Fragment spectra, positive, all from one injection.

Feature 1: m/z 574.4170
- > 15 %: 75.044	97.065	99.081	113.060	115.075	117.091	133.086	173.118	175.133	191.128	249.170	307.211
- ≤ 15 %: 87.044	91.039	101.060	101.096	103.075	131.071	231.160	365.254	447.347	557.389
By mass alone: 173.118 C9H17O3+, 133.086 C6H13O3+, 131.071 C6H11O3+, 117.091 C6H13O2+, 115.075 C6H11O2+, 113.060 C6H9O2+, 103.075 C5H11O2+, 99.081 C6H11O+, 97.065 C6H9O+, 91.039 C3H7O3+, 75.044 C3H7O2+. Often a marker: 133.086 (polyethylene glycol unit); isomers are possible. RT 7.1 min.

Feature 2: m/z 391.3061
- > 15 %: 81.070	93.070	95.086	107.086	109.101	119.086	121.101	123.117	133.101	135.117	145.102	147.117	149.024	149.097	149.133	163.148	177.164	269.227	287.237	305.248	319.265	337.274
By mass alone: 163.148 C12H19+, 149.133 C11H17+, 149.097 C10H13O+, 147.117 C11H15+, 145.102 C11H13+, 135.117 C10H15+, 133.101 C10H13+, 123.117 C9H15+, 121.101 C9H13+, 119.086 C9H11+, 109.101 C8H13+, 107.086 C8H11+, 95.086 C7H11+, 93.070 C7H9+, 81.070 C6H9+. RT 7.1 min.

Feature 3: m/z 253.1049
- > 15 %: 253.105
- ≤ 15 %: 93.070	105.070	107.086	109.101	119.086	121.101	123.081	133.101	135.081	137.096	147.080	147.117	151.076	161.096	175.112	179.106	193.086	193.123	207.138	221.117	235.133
By mass alone: 137.096 C9H13O+, 123.081 C8H11O+, 121.101 C9H13+, 109.101 C8H13+, 107.086 C8H11+, 93.070 C7H9+. RT 7.2 min.

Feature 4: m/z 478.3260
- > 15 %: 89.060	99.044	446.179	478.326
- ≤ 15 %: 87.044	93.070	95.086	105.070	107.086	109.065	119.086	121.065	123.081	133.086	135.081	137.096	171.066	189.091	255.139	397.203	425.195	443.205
By mass alone: 171.066 C8H11O4+, 137.096 C9H13O+, 135.081 C9H11O+, 133.086 C6H13O3+, 123.081 C8H11O+, 121.065 C8H9O+, 119.086 C9H11+, 109.065 C7H9O+, 107.086 C8H11+, 105.070 C8H9+, 99.044 C5H7O2+, 95.086 C7H11+, 93.070 C7H9+, 89.060 C4H9O2+, 87.044 C4H7O2+. Often a marker: 133.086 (polyethylene glycol unit), 89.060 (polyethylene glycol unit); isomers are possible. RT 7.2 min.

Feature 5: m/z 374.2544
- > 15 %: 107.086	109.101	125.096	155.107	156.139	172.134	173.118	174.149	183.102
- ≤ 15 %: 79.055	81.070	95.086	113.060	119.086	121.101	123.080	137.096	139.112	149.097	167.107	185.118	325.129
By mass alone: 174.149 C9H20NO2+, 173.118 C9H17O3+, 172.134 C9H18NO2+, 167.107 C10H15O2+, 156.139 C9H18NO+, 155.107 C9H15O2+, 149.097 C10H13O+, 139.112 C9H15O+, 137.096 C9H13O+, 125.096 C8H13O+, 123.080 C8H11O+, 121.101 C9H13+, 119.086 C9H11+, 113.060 C6H9O2+, 109.101 C8H13+, 107.086 C8H11+, 95.086 C7H11+, 81.070 C6H9+, 79.055 C6H7+. RT 7.3 min.

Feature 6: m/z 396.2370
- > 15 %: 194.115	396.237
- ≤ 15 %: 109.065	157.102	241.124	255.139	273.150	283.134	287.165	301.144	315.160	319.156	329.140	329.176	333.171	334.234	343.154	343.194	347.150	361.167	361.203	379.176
By mass alone: 109.065 C7H9O+. RT 7.3 min.

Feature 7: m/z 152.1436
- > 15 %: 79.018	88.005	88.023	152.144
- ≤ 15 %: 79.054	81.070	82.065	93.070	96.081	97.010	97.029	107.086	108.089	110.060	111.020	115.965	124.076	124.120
By mass alone: 107.086 C8H11+, 96.081 C6H10N+, 93.070 C7H9+. RT 7.4 min.

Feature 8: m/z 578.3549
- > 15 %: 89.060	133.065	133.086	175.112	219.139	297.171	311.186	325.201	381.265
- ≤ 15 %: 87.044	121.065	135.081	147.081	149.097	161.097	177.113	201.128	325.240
By mass alone: 149.097 C10H13O+, 135.081 C9H11O+, 133.086 C6H13O3+, 121.065 C8H9O+, 89.060 C4H9O2+, 87.044 C4H7O2+. Often a marker: 133.086 (polyethylene glycol unit), 89.060 (polyethylene glycol unit); isomers are possible. RT 7.5 min.

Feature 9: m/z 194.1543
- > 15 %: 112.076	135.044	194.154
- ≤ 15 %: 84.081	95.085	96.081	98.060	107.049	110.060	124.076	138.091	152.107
By mass alone: 152.107 C9H14NO+, 138.091 C8H12NO+, 124.076 C7H10NO+, 112.076 C6H10NO+, 110.060 C6H8NO+, 107.049 C7H7O+, 98.060 C5H8NO+, 96.081 C6H10N+, 95.085 C7H11+, 84.081 C5H10N+. Often a marker: 84.081 (lysine or pipecolate immonium); isomers are possible. RT 7.5 min.

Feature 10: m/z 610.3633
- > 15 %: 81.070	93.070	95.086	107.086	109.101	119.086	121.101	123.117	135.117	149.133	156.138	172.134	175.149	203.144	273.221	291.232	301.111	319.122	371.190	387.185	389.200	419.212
By mass alone: 172.134 C9H18NO2+, 156.138 C9H18NO+, 149.133 C11H17+, 135.117 C10H15+, 123.117 C9H15+, 121.101 C9H13+, 119.086 C9H11+, 109.101 C8H13+, 107.086 C8H11+, 95.086 C7H11+, 93.070 C7H9+, 81.070 C6H9+. RT 7.6 min.

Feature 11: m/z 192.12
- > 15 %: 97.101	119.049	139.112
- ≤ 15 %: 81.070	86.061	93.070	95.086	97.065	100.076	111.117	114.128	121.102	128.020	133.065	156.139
No annotation. RT 7.6 min.

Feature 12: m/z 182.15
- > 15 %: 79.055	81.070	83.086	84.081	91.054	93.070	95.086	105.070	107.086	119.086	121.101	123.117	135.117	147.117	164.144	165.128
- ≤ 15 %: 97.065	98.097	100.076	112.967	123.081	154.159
Unknown. RT 7.7 min.

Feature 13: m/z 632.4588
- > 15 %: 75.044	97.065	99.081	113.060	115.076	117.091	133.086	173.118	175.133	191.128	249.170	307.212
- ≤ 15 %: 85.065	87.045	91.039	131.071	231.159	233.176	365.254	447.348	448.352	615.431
By mass alone: 173.118 C9H17O3+, 133.086 C6H13O3+, 117.091 C6H13O2+, 115.076 C6H11O2+, 113.060 C6H9O2+, 99.081 C6H11O+, 97.065 C6H9O+, 91.039 C3H7O3+, 75.044 C3H7O2+. Often a marker: 133.086 (polyethylene glycol unit); isomers are possible. RT 7.7 min.

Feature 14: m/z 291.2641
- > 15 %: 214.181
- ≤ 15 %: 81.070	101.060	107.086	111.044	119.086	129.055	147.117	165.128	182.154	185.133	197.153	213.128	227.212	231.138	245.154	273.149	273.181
By mass alone: 81.070 C6H9+. RT 7.7 min.

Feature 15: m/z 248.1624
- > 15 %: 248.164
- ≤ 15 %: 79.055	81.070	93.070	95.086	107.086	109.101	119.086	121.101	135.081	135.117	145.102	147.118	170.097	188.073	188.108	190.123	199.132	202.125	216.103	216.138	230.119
By mass alone: 135.117 C10H15+, 121.101 C9H13+, 109.101 C8H13+, 107.086 C8H11+, 95.086 C7H11+, 93.070 C7H9+, 81.070 C6H9+. RT 7.7 min.

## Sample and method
Source given for the study: environmental samples
Mass spectrometer: Q Exactive
Preparation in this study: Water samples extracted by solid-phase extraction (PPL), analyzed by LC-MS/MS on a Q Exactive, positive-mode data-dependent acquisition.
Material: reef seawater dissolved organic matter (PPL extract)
Setting: coral reef, Moorea
Extract: solid-phase extraction (PPL)
Dataset: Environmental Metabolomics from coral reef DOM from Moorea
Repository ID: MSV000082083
